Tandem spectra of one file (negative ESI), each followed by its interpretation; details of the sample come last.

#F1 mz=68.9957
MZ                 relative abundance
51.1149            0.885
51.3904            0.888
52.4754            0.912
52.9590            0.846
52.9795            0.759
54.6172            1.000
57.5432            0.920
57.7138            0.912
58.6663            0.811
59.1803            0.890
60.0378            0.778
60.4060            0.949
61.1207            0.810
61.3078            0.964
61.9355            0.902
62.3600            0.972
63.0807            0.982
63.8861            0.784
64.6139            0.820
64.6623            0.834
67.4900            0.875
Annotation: Likely inorganic or metal-containing ion. (p = 0.65). RT 1605 s. Collision energy 53.

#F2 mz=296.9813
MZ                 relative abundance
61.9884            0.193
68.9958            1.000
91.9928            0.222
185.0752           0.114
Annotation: Best ion formula, uncertain: C5H4F6NaO6-. This ion alone may not settle the call. (p = 0.88). RT 1634 s. Collision energy 53.

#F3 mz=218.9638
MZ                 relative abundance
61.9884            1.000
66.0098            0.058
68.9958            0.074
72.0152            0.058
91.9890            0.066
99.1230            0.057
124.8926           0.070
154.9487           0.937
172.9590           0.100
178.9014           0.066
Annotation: Precursor loses CH2O2 + H2O to 154.9487. The spectrum may be mixed. RT 1634 s. Collision energy 53.

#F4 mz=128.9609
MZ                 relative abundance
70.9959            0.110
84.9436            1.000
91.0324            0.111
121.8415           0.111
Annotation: Likely inorganic or metal-containing ion. (p = 0.65) The spectrum may be mixed. RT 1637 s. Collision energy 53.

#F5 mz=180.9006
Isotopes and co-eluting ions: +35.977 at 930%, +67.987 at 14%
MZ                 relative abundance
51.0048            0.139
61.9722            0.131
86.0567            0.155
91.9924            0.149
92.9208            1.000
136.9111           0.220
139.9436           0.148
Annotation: Likely inorganic or metal-containing ion. (p = 0.80). RT 1644 s. Collision energy 53.

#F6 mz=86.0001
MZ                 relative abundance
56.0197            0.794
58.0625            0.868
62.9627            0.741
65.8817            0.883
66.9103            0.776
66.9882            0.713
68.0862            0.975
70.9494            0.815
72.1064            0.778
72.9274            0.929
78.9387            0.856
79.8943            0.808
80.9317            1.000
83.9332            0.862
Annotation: Likely inorganic or metal-containing ion. (p = 0.65). RT 1647 s. Collision energy 53.

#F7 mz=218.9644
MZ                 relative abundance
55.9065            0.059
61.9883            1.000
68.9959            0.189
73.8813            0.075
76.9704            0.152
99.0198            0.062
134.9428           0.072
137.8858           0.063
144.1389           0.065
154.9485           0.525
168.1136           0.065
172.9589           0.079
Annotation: Best ion formula, uncertain: C3H7O7S2-. This scan alone may not settle the call. Some main peaks are unassigned, so the spectrum may be mixed. The spectrum may be mixed. RT 1669 s. Collision energy 53.

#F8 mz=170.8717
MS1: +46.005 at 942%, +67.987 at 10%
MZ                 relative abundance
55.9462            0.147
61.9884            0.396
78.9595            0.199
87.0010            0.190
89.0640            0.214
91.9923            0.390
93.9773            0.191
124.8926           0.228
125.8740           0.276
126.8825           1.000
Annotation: Likely inorganic or metal-containing ion. (p = 0.80). RT 1679 s. Collision energy 53.

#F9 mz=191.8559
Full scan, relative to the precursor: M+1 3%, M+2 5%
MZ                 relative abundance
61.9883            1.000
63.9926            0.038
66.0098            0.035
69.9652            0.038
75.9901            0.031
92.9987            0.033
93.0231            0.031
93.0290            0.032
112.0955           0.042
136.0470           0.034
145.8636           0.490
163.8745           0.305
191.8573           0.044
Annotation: Likely inorganic or metal-containing ion. (p = 0.80). RT 1724 s. Collision energy 53.

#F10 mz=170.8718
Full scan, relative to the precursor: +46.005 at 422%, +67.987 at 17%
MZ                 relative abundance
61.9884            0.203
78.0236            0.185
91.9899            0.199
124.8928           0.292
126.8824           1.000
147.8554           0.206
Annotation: Likely inorganic or metal-containing ion. (p = 0.80). RT 1737 s. Collision energy 53.

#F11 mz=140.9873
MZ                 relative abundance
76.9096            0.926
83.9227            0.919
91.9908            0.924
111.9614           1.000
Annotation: Likely inorganic or metal-containing ion. (p = 0.65). RT 1746 s. Collision energy 53.

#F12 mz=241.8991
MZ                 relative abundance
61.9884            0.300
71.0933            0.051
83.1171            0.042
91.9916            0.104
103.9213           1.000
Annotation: Likely inorganic or metal-containing ion. This scan alone may not settle the call. (p = 0.78). RT 1759 s. Collision energy 53.

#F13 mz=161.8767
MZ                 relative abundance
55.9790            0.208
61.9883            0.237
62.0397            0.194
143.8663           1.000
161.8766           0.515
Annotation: Likely inorganic or metal-containing ion. (p = 0.65). RT 1762 s. Collision energy 53.

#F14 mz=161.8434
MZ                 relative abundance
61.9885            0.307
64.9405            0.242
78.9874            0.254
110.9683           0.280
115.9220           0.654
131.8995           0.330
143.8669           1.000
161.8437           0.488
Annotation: Likely inorganic or metal-containing ion. This scan alone may not settle the call. (p = 0.78) The spectrum may be mixed. RT 1769 s. Collision energy 53.

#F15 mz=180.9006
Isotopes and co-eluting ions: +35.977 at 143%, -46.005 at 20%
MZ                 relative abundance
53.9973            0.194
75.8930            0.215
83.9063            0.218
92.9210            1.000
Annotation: Likely inorganic or metal-containing ion. (p = 0.65). RT 1778 s. Collision energy 53.

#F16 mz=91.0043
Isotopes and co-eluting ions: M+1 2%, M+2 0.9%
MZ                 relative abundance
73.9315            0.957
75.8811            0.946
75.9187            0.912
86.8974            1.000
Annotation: Likely inorganic or metal-containing ion. (p = 0.65). RT 1790 s. Collision energy 53.

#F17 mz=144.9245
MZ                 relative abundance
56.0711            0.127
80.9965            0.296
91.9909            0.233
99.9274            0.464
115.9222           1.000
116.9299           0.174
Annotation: Likely inorganic or metal-containing ion. (p = 0.80) The spectrum may be mixed. RT 1794 s. Collision energy 53.

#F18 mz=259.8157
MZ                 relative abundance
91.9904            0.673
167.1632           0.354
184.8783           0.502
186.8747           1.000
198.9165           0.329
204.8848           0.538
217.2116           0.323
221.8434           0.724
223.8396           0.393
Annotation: Likely inorganic or metal-containing ion. (p = 0.80). RT 1814 s. Collision energy 53.

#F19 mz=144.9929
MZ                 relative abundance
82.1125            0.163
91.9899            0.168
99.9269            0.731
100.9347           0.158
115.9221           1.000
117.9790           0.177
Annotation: Likely inorganic or metal-containing ion. (p = 0.80) The spectrum may be mixed. RT 1833 s. Collision energy 53.

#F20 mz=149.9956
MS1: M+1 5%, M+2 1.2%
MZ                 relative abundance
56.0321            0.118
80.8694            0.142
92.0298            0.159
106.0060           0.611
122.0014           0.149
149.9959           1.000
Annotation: Precursor loses CO to 122.0014, CO2 to 106.0060. RT 1845 s. Collision energy 53.

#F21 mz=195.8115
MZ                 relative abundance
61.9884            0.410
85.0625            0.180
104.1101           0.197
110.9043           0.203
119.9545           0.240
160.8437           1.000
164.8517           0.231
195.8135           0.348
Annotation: Likely inorganic or metal-containing ion. (p = 0.65). RT 1852 s. Collision energy 53.

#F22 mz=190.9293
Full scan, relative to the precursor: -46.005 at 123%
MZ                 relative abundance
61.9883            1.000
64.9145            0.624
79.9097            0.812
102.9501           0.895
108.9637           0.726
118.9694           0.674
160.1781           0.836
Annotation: Likely inorganic or metal-containing ion. (p = 0.65). RT 1856 s. Collision energy 53.

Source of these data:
Mass spectrometer: Thermo Q Exactive Orbitrap
Run type: pooled QC
This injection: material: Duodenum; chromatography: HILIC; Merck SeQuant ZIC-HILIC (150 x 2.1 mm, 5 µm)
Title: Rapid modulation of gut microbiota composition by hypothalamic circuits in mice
